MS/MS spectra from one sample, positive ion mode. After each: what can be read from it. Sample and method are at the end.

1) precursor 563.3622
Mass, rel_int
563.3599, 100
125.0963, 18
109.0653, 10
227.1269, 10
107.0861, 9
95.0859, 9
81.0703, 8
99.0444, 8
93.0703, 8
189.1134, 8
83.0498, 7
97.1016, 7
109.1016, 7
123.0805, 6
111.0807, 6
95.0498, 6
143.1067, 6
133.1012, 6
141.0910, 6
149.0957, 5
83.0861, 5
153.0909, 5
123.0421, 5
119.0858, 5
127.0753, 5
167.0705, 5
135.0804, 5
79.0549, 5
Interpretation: By mass alone: 133.1012 C10H13+, 119.0858 C9H11+, 111.0807 C7H11O+, 109.1016 C8H13+, 109.0653 C7H9O+, 107.0861 C8H11+, 99.0444 C5H7O2+, 97.1016 C7H13+, 95.0859 C7H11+, 95.0498 C6H7O+, 93.0703 C7H9+, 83.0861 C6H11+, 83.0498 C5H7O+, 81.0703 C6H9+, 79.0549 C6H7+. Tentative formulas, best first: C30H51N4O4S+ 0.12. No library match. It comes off at 252 s.

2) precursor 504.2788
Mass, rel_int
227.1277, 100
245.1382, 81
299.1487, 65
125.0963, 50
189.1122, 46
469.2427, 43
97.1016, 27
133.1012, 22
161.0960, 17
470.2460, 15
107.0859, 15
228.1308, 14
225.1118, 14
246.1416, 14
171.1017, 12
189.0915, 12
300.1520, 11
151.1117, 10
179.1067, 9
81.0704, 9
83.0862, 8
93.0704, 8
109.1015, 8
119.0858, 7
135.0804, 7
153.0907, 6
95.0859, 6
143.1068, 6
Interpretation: Neutral losses: H2O + NH3 to 469.2427. By mass alone: 143.1068 C8H15O2+, 133.1012 C10H13+, 119.0858 C9H11+, 109.1015 C8H13+, 107.0859 C8H11+, 97.1016 C7H13+, 95.0859 C7H11+, 93.0704 C7H9+, 83.0862 C6H11+, 81.0704 C6H9+. Tentative formulas, best first: C24H42NO10+ 0.34. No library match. It comes off at 253 s.

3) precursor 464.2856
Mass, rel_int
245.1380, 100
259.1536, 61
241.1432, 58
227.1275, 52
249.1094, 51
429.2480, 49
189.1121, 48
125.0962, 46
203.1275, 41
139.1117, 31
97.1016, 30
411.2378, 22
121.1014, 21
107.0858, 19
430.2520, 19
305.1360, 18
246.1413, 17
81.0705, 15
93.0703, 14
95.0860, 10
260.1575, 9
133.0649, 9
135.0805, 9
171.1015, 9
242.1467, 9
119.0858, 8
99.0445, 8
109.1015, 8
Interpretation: Tentative composition C22H42NO9+. It comes off at 253 s.
Fragment ions: m/z 81.0705 C6H9+; m/z 93.0703 C7H9+; m/z 95.0860 C7H11+; m/z 97.1016 C7H13+; m/z 99.0445 C5H7O2+; m/z 107.0858 C8H11+; m/z 109.1015 C8H13+; m/z 119.0858 C9H11+; m/z 121.1014 C9H13+; m/z 133.0649 C9H9O+; m/z 135.0805 C9H11O+; m/z 139.1117 C9H15O+; m/z 171.1015 C9H15O3+; m/z 189.1121 C9H17O4+; m/z 203.1275 C10H19O4+; m/z 227.1275 C12H19O4+; m/z 241.1432 C13H21O4+; m/z 245.1380 C12H21O5+; m/z 259.1536 C13H23O5+; m/z 411.2378 C22H35O7+ (loss of 2 H2O + NH3); m/z 429.2480 C22H37O8+ (loss of H2O + NH3)

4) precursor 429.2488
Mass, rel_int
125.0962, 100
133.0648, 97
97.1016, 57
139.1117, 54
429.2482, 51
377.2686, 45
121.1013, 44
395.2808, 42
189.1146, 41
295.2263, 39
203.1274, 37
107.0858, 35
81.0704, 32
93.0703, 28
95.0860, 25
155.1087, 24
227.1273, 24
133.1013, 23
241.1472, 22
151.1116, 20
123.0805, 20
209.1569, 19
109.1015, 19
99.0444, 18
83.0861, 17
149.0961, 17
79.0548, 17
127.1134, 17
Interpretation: Composition C22H37O8+; not identified further. A better scan would help confirm this. Confidence 0.96. It comes off at 254 s.
Fragment ions: m/z 79.0548 C6H7+; m/z 81.0704 C6H9+; m/z 83.0861 C6H11+; m/z 93.0703 C7H9+; m/z 95.0860 C7H11+; m/z 97.1016 C7H13+; m/z 99.0444 C5H7O2+; m/z 107.0858 C8H11+; m/z 109.1015 C8H13+; m/z 121.1013 C9H13+; m/z 133.0648 C9H9O+; m/z 133.1013 C10H13+; m/z 139.1117 C9H15O+; m/z 149.0961 C10H13O+; m/z 151.1116 C10H15O+; m/z 203.1274 C10H19O4+; m/z 227.1273 C12H19O4+; m/z 295.2263 C18H31O3+; m/z 429.2482 C22H37O8+ (precursor)

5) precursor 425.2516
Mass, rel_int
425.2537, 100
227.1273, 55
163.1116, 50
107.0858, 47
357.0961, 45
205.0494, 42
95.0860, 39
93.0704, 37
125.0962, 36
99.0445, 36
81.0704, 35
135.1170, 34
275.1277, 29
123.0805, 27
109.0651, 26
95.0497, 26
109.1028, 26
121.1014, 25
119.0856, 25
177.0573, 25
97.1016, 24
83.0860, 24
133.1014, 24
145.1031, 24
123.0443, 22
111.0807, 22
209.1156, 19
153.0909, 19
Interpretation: Tentative composition C23H37O7+. A better scan would help confirm this. Confidence 0.71. It comes off at 254 s.
Fragment ions: m/z 81.0704 C6H9+; m/z 83.0860 C6H11+; m/z 93.0704 C7H9+; m/z 95.0497 C6H7O+; m/z 95.0860 C7H11+; m/z 97.1016 C7H13+; m/z 99.0445 C5H7O2+; m/z 107.0858 C8H11+; m/z 109.0651 C7H9O+; m/z 111.0807 C7H11O+; m/z 119.0856 C9H11+; m/z 121.1014 C9H13+; m/z 123.0443 C7H7O2+; m/z 133.1014 C10H13+; m/z 135.1170 C10H15+; m/z 153.0909 C9H13O2+; m/z 163.1116 C11H15O+; m/z 205.0494 C11H9O4+; m/z 227.1273 C12H19O4+; m/z 425.2537 C23H37O7+ (precursor)

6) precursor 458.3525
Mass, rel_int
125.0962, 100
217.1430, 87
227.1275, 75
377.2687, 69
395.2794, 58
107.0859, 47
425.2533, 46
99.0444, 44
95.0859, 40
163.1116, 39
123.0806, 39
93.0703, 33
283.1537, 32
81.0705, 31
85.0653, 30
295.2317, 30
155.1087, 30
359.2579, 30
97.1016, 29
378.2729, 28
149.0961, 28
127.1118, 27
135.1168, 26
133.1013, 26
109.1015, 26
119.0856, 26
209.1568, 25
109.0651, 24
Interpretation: By mass alone: 135.1168 C10H15+, 133.1013 C10H13+, 127.1118 C8H15O+, 119.0856 C9H11+, 109.1015 C8H13+, 109.0651 C7H9O+, 107.0859 C8H11+, 99.0444 C5H7O2+, 97.1016 C7H13+, 95.0859 C7H11+, 93.0703 C7H9+, 85.0653 C5H9O+, 81.0705 C6H9+. Formula: undetermined. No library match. It comes off at 255 s.

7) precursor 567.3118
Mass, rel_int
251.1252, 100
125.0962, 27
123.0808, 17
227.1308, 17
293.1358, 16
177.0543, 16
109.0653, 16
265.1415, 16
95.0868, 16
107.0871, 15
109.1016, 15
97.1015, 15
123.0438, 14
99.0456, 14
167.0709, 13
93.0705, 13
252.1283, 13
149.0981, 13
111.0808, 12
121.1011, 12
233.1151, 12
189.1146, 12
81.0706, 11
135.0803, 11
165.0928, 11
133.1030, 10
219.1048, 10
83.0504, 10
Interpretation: By mass alone: 167.0709 C9H11O3+, 121.1011 C9H13+, 111.0808 C7H11O+, 109.1016 C8H13+, 109.0653 C7H9O+, 97.1015 C7H13+, 93.0705 C7H9+, 81.0706 C6H9+. Formula: undetermined. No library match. It comes off at 255 s.

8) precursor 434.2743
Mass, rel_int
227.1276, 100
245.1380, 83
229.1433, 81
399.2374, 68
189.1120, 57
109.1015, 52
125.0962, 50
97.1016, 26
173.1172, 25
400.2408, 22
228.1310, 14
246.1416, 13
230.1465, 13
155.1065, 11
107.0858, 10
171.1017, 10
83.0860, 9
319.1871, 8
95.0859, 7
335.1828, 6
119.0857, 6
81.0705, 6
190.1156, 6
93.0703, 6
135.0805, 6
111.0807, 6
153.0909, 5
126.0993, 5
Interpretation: C21H40NO8+; most likely C21H36O8 as [M+NH4]+. No structure assigned. Confidence 0.99. It comes off at 255 s.
Fragment ions: m/z 81.0705 C6H9+; m/z 83.0860 C6H11+; m/z 93.0703 C7H9+; m/z 95.0859 C7H11+; m/z 97.1016 C7H13+; m/z 107.0858 C8H11+; m/z 109.1015 C8H13+; m/z 111.0807 C7H11O+; m/z 119.0857 C9H11+; m/z 135.0805 C9H11O+; m/z 153.0909 C9H13O2+; m/z 155.1065 C9H15O2+; m/z 171.1017 C9H15O3+; m/z 173.1172 C9H17O3+; m/z 189.1120 C9H17O4+; m/z 227.1276 C12H19O4+; m/z 229.1433 C12H21O4+; m/z 245.1380 C12H21O5+; m/z 399.2374 C21H35O7+ (loss of H2O + NH3)

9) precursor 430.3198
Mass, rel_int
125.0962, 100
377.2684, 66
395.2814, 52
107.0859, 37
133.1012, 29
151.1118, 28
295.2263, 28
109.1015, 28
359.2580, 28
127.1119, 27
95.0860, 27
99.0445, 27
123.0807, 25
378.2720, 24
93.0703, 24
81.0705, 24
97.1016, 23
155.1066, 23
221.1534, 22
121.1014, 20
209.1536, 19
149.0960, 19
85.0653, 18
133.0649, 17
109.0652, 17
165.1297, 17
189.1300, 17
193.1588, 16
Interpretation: By mass alone: 151.1118 C10H15O+, 133.1012 C10H13+, 127.1119 C8H15O+, 121.1014 C9H13+, 109.1015 C8H13+, 109.0652 C7H9O+, 107.0859 C8H11+, 99.0445 C5H7O2+, 97.1016 C7H13+, 95.0860 C7H11+, 93.0703 C7H9+, 85.0653 C5H9O+, 81.0705 C6H9+. Formula: undetermined. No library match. It comes off at 255 s.

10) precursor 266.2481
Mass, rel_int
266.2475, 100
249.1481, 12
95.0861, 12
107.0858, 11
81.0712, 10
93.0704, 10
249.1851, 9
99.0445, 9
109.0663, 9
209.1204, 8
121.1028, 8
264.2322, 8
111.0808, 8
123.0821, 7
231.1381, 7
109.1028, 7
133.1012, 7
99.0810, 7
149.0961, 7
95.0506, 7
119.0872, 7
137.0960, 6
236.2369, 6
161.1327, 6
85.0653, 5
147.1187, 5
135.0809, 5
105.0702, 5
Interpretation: Composition C17H32NO+; not identified further. This ion alone may not settle the call. It comes off at 256 s.

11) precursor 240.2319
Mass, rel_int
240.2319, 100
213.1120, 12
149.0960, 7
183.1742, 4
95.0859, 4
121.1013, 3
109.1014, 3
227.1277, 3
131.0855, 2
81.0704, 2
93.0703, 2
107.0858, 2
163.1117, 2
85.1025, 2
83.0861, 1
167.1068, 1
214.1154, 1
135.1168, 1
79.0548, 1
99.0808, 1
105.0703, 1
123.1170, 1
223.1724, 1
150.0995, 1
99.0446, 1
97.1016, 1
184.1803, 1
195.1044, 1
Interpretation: Tentative composition C15H30NO+. This spectrum alone may not be enough to confirm it. It comes off at 258 s.

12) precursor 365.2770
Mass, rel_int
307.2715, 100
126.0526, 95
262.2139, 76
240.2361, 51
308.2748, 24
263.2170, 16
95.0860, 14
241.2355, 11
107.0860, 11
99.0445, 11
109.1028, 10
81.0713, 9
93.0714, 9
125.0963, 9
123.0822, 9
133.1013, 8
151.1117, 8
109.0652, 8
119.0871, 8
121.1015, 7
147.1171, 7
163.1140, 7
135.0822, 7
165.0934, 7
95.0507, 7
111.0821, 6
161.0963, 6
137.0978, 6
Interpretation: By mass alone: 147.1171 C11H15+, 133.1013 C10H13+, 121.1015 C9H13+, 109.0652 C7H9O+, 107.0860 C8H11+, 99.0445 C5H7O2+, 95.0860 C7H11+. Formula: undetermined. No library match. It comes off at 258 s.

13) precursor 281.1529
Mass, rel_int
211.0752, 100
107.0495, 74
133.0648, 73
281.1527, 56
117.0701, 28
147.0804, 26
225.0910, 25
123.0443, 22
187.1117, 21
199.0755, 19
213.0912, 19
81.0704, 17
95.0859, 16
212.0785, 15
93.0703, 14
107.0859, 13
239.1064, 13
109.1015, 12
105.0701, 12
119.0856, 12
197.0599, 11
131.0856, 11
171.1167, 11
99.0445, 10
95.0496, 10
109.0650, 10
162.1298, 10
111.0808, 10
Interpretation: C19H21O2+; most likely C19H20O2 as [M+H]+. No structure assigned. Confidence 0.84. It comes off at 258 s.
Fragment ions: m/z 81.0704 C6H9+; m/z 93.0703 C7H9+; m/z 95.0496 C6H7O+; m/z 95.0859 C7H11+; m/z 99.0445 C5H7O2+; m/z 105.0701 C8H9+; m/z 107.0495 C7H7O+; m/z 107.0859 C8H11+; m/z 109.0650 C7H9O+; m/z 109.1015 C8H13+; m/z 111.0808 C7H11O+; m/z 117.0701 C9H9+; m/z 119.0856 C9H11+; m/z 123.0443 C7H7O2+; m/z 131.0856 C10H11+; m/z 133.0648 C9H9O+; m/z 147.0804 C10H11O+; m/z 171.1167 C13H15+; m/z 187.1117 C13H15O+ (loss of C6H6O); m/z 197.0599 C13H9O2+ (loss of C6H12); m/z 199.0755 C13H11O2+ (loss of C6H10); m/z 211.0752 C14H11O2+ (loss of C5H10); m/z 213.0912 C14H13O2+ (loss of C5H8); m/z 225.0910 C15H13O2+ (loss of C4H8); m/z 239.1064 C16H15O2+ (loss of C3H6); m/z 281.1527 C19H21O2+ (precursor)
Ranked candidates for C19H20O2 [M+H]+: 0.46 Oc1ccc2cc1Oc1ccc(cc1)CCCC=CCC2; 0.54 none of these

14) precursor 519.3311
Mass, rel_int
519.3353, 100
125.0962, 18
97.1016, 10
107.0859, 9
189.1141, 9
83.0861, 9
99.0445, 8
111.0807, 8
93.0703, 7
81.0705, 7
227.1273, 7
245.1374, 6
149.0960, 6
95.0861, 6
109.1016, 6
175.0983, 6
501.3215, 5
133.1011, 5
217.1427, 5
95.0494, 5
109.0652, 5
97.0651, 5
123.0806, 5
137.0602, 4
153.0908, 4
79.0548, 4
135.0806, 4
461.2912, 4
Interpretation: Tentative composition C30H47O7+. A better scan would help confirm this. Confidence 0.84. It comes off at 259 s.
Fragment ions: m/z 79.0548 C6H7+; m/z 81.0705 C6H9+; m/z 83.0861 C6H11+; m/z 93.0703 C7H9+; m/z 95.0494 C6H7O+; m/z 95.0861 C7H11+; m/z 97.0651 C6H9O+; m/z 97.1016 C7H13+; m/z 99.0445 C5H7O2+; m/z 107.0859 C8H11+; m/z 109.0652 C7H9O+; m/z 109.1016 C8H13+; m/z 111.0807 C7H11O+; m/z 133.1011 C10H13+; m/z 135.0806 C9H11O+; m/z 137.0602 C8H9O2+; m/z 149.0960 C10H13O+; m/z 153.0908 C9H13O2+; m/z 217.1427 C11H21O4+; m/z 227.1273 C12H19O4+; m/z 245.1374 C12H21O5+; m/z 461.2912 C27H41O6+ (loss of C3H6O); m/z 501.3215 C30H45O6+ (loss of H2O); m/z 519.3353 C30H47O7+ (precursor)
Ranked candidates for C30H46O7 [M+H]+: 0.11 Cucurbitacin F, CC(C)(O)C=CC(=O)C(C)(O)C1C(O)CC2(C)C3CC=C4C(CC(O)C(O)C4(C)C)C3(C)C(=O)CC12C; 0.89 none of these

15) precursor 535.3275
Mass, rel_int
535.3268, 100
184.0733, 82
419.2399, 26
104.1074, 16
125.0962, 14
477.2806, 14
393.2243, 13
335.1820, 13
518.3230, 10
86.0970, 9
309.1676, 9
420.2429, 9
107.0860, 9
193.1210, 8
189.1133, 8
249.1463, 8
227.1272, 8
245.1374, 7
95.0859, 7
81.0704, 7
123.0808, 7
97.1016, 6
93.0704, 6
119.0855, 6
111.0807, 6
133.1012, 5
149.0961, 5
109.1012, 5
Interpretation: By mass alone: 133.1012 C10H13+, 119.0855 C9H11+, 111.0807 C7H11O+, 109.1012 C8H13+, 107.0860 C8H11+, 104.1074 C5H14NO+, 97.1016 C7H13+, 95.0859 C7H11+, 93.0704 C7H9+, 86.0970 C5H12N+, 81.0704 C6H9+. Possible markers: 104.1074 (choline). Formula: undetermined. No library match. It comes off at 259 s.

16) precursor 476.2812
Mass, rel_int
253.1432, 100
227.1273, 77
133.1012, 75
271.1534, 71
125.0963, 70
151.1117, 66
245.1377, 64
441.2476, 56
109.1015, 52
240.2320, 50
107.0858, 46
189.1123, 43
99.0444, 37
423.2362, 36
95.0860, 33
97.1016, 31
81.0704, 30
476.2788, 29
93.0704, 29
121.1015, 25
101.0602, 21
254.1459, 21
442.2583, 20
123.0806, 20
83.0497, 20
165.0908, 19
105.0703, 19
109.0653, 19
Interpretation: By mass alone: 133.1012 C10H13+, 121.1015 C9H13+, 109.1015 C8H13+, 109.0653 C7H9O+, 107.0858 C8H11+, 105.0703 C8H9+, 101.0602 C5H9O2+, 99.0444 C5H7O2+, 97.1016 C7H13+, 95.0860 C7H11+, 93.0704 C7H9+, 83.0497 C5H7O+, 81.0704 C6H9+. Formula: undetermined. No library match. It comes off at 261 s.

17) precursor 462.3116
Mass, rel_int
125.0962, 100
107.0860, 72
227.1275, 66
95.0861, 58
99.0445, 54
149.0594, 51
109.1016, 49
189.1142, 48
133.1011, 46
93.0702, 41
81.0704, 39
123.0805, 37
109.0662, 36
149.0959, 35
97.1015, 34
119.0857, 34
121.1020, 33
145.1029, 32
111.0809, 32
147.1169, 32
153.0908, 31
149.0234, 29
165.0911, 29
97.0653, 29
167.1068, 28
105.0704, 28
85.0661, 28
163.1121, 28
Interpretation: By mass alone: 163.1121 C11H15O+, 147.1169 C11H15+, 133.1011 C10H13+, 121.1020 C9H13+, 119.0857 C9H11+, 111.0809 C7H11O+, 109.1016 C8H13+, 107.0860 C8H11+, 105.0704 C8H9+, 99.0445 C5H7O2+, 97.1015 C7H13+, 97.0653 C6H9O+, 95.0861 C7H11+, 93.0702 C7H9+, 81.0704 C6H9+. Formula: undetermined. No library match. It comes off at 261 s.

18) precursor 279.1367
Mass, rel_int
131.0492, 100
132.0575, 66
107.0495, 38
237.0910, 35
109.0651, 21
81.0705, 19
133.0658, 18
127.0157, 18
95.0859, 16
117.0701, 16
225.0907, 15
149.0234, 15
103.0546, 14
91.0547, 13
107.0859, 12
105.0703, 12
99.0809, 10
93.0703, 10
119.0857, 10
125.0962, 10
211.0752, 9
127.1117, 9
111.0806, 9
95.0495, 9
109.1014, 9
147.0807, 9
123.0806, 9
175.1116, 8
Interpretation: Neutral losses: C3H6 to 237.0910. By mass alone: 119.0857 C9H11+, 117.0701 C9H9+, 111.0806 C7H11O+, 109.1014 C8H13+, 109.0651 C7H9O+, 107.0859 C8H11+, 107.0495 C7H7O+, 105.0703 C8H9+, 103.0546 C8H7+, 99.0809 C6H11O+, 95.0859 C7H11+, 95.0495 C6H7O+, 93.0703 C7H9+, 91.0547 C7H7+, 81.0705 C6H9+. Tentative formulas, best first: C11H23N2O4S+ 0.15; C19H19O2+ 0.15. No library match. It comes off at 262 s.

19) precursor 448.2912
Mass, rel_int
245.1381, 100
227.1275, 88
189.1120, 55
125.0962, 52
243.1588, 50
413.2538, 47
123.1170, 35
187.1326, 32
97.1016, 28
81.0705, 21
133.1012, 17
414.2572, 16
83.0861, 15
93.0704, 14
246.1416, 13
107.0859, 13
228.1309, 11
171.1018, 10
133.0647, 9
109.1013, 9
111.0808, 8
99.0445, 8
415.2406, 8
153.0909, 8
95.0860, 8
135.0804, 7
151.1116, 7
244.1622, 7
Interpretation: Tentative composition C22H42NO8+. It comes off at 263 s.
Fragment ions: m/z 81.0705 C6H9+; m/z 83.0861 C6H11+; m/z 93.0704 C7H9+; m/z 95.0860 C7H11+; m/z 97.1016 C7H13+; m/z 99.0445 C5H7O2+; m/z 107.0859 C8H11+; m/z 109.1013 C8H13+; m/z 111.0808 C7H11O+; m/z 123.1170 C9H15+; m/z 133.0647 C9H9O+; m/z 133.1012 C10H13+; m/z 135.0804 C9H11O+; m/z 151.1116 C10H15O+; m/z 153.0909 C9H13O2+; m/z 171.1018 C9H15O3+; m/z 187.1326 C10H19O3+; m/z 189.1120 C9H17O4+; m/z 227.1275 C12H19O4+; m/z 243.1588 C13H23O4+; m/z 245.1381 C12H21O5+; m/z 413.2538 C22H37O7+ (loss of H2O + NH3)

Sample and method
Species: Homo sapiens
Instrument: Q Exactive
Preparation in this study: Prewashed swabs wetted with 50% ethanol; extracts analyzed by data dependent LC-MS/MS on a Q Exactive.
Extract: 50% ethanol swab
Material: skin and surface swab
Dataset: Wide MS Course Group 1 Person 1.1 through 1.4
